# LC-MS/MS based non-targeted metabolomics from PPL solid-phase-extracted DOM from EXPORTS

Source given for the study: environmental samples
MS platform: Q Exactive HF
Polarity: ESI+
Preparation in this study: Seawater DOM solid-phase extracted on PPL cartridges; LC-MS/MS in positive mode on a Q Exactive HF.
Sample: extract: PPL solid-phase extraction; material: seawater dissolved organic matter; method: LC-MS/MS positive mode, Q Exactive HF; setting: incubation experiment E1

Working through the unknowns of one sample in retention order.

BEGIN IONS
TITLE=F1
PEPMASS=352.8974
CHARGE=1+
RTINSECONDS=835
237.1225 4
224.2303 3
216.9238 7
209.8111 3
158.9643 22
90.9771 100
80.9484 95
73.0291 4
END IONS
Likely inorganic or metal-containing ion.

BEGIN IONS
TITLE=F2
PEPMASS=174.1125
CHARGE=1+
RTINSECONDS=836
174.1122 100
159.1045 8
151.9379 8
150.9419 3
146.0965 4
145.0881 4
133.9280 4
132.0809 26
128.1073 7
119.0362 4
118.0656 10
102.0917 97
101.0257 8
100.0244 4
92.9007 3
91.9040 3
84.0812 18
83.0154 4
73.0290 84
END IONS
Best ion formula, uncertain: C8H16NO3+.
Peak assignments: 174.1122 = precursor; 128.1073 = C7H14NO+ loss of CH2O2; 102.0917 = C5H12NO+ loss of C3H4O2; 84.0812 = C5H10N+ loss of C3H6O3; 73.0290 = C3H5O2+ loss of C5H11NO

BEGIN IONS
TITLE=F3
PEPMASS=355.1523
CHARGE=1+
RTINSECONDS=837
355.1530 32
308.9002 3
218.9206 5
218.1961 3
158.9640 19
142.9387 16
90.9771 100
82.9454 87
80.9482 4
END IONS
Likely siloxane background ion. This scan alone may not settle the call.

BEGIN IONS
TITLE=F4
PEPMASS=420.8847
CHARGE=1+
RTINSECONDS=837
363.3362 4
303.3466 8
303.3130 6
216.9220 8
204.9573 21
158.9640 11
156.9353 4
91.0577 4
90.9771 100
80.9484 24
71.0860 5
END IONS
Likely inorganic or metal-containing ion.

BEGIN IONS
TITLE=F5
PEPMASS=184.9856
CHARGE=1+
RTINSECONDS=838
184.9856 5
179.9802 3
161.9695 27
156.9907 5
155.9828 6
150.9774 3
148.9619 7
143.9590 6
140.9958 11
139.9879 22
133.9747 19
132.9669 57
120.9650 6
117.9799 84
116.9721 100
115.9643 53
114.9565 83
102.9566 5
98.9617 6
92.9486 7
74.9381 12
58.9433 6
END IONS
Likely inorganic or metal-containing ion.

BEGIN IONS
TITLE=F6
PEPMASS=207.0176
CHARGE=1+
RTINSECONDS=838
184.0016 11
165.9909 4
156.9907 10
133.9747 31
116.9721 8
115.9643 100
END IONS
Likely inorganic or metal-containing ion. This scan alone may not settle the call.

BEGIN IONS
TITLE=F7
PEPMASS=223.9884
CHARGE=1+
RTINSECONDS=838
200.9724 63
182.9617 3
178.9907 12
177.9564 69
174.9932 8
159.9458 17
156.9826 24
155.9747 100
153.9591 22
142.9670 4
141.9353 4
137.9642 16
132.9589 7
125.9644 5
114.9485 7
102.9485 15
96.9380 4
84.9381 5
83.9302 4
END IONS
Likely inorganic or metal-containing ion.

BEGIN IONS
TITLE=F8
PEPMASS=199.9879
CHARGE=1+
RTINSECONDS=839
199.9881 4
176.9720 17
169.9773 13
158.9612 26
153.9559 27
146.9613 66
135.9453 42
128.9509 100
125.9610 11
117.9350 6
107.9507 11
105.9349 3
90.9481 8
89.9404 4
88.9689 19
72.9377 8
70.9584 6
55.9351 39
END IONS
Likely inorganic or metal-containing ion.
